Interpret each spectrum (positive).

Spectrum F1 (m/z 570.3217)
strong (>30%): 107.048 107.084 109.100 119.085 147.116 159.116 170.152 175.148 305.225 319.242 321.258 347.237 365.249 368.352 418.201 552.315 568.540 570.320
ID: Low-mass fragments fit 159.116 C12H15+, 147.116 C11H15+, 119.085 C9H11+, 109.100 C8H13+, 107.084 C8H11+. RT = 340 s

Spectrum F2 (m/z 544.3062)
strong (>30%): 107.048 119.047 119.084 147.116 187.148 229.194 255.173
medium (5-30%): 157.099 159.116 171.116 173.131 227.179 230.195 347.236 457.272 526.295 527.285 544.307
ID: Low-mass fragments fit 173.131 C13H17+, 171.116 C13H15+, 159.116 C12H15+, 147.116 C11H15+, 119.084 C9H11+. RT = 332 s

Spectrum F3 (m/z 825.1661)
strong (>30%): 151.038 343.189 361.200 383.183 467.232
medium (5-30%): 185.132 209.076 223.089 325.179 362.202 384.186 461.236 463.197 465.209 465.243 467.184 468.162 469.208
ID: Tentative composition C42H33O18+. A better scan would help confirm this. RT = 224 s

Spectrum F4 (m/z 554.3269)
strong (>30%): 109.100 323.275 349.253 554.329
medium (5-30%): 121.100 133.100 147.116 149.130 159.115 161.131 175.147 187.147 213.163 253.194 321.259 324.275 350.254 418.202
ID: Low-mass fragments fit 161.131 C12H17+, 159.115 C12H15+, 147.116 C11H15+, 133.100 C10H13+, 121.100 C9H13+, 109.100 C8H13+. RT = 365 s

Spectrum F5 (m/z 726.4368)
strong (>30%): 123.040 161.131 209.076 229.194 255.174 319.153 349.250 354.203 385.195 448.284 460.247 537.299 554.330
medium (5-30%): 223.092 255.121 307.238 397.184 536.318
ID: Low-mass fragments fit 161.131 C12H17+. RT = 393 s

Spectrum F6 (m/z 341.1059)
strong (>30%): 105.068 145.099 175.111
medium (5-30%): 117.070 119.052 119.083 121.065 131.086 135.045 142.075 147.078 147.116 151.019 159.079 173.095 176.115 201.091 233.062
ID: Low-mass fragments fit 147.116 C11H15+. RT = 206 s

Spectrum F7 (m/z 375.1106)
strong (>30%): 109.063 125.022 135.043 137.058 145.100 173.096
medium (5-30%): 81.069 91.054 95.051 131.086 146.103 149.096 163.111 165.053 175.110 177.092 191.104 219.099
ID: Low-mass fragments fit 163.111 C11H15O+, 145.100 C11H13+, 125.022 C6H5O3+, 91.054 C7H7+, 81.069 C6H9+. RT = 180 s

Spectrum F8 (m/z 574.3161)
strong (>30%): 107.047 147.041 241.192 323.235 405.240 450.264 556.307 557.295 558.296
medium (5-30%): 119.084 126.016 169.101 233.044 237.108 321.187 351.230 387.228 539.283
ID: Low-mass fragments fit 119.084 C9H11+. RT = 315 s

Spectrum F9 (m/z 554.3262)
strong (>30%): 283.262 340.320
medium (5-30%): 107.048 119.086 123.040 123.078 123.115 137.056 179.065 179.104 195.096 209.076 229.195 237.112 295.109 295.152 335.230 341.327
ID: Low-mass fragments fit 123.115 C9H15+. RT = 335 s

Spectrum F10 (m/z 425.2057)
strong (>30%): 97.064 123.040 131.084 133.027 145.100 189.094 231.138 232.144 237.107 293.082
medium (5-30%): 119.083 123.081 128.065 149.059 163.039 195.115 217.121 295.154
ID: Low-mass fragments fit 145.100 C11H13+, 131.084 C10H11+. RT = 252 s

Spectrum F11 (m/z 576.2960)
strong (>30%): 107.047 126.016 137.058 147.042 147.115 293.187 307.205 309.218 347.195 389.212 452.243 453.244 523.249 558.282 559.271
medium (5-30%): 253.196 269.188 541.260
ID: Losses from the precursor: H2O to 558.282. Low-mass fragments fit 147.115 C11H15+. RT = 298 s

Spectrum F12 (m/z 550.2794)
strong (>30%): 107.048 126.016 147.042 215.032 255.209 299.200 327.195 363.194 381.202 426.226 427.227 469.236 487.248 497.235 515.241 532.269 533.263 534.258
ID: Losses from the precursor: H2O + NH3 to 515.241. Low-mass fragments fit 107.048 C7H7O+. RT = 271 s

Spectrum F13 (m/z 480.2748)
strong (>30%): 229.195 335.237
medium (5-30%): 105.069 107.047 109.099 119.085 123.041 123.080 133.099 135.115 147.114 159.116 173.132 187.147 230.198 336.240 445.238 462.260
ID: Low-mass fragments fit 159.116 C12H15+, 135.115 C10H15+, 133.099 C10H13+, 119.085 C9H11+, 105.069 C8H9+. RT = 261 s

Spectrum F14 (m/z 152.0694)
strong (>30%): 92.048 [C6H6N+ loss of C2H4O2] 110.059 [C6H8NO+ loss of C2H2O]
medium (5-30%): 65.038 [C5H5+ loss of C3H5NO2] 67.934 91.053 [C7H7+ loss of CH3NO2] 93.033 [C6H5O+ (piece *c1ccc(O)cc1)] 93.051 111.043 [C6H7O2+ loss of C2H3N] 111.060
ID: Likely Acetaminophen, CC(=O)Nc1ccc(O)cc1 (C8H9NO2, [M+H]+). RT = 89 s.
Candidates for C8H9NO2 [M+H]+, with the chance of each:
Acetaminophen, CC(=O)Nc1ccc(O)cc1 88%
something else 12%

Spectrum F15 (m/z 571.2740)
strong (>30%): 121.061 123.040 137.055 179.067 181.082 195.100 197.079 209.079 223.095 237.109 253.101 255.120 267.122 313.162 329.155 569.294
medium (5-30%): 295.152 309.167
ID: Formula candidates: C25H45N2NaO9P+ (score 0.12, explains 96%). RT = 484 s

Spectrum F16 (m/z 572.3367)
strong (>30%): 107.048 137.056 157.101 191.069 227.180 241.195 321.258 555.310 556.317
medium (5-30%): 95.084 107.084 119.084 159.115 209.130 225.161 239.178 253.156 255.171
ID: Low-mass fragments fit 159.115 C12H15+, 119.084 C9H11+, 107.084 C8H11+. RT = 331 s

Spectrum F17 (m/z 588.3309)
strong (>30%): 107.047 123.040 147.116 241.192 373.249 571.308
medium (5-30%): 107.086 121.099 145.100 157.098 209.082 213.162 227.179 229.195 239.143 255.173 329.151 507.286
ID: Low-mass fragments fit 147.116 C11H15+, 145.100 C11H13+. RT = 302 s

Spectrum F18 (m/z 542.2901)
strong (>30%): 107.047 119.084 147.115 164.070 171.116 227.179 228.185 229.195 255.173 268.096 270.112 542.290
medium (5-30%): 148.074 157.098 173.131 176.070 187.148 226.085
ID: Low-mass fragments fit 173.131 C13H17+, 171.116 C13H15+, 147.115 C11H15+. RT = 323 s

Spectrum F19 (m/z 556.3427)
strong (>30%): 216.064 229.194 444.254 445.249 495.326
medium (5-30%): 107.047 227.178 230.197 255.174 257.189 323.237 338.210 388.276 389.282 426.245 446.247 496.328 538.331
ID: No annotation. RT = 345 s

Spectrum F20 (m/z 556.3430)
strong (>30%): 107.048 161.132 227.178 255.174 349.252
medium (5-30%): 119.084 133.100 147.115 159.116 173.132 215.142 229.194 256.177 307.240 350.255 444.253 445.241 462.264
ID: Low-mass fragments fit 173.132 C13H17+, 159.116 C12H15+, 147.115 C11H15+, 133.100 C10H13+, 119.084 C9H11+. RT = 370 s

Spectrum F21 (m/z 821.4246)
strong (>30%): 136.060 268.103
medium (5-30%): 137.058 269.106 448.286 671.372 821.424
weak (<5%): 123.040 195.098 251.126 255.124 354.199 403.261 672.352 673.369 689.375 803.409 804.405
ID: Tentative composition C48H62NaO10+. Another ion of the same compound would help confirm this. Some main peaks are unassigned, so the spectrum may be mixed. RT = 312 s

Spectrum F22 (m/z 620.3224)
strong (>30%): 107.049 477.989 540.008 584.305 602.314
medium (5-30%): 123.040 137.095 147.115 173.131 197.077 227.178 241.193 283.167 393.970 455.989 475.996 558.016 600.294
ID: Low-mass fragments fit 173.131 C13H17+, 147.115 C11H15+, 137.095 C9H13O+. RT = 295 s

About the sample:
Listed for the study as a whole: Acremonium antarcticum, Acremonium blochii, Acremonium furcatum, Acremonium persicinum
Acquired on: impact HD
Preparation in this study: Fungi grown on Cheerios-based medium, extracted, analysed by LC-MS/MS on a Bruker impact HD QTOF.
Method: LC-MS/MS, Bruker impact HD
Medium: Cheerios-based medium
Project: Metabolomic fungi samples grown on a Cheerios-based medium
Keywords: Metabolomic, fungi, Microbes, Cheerios
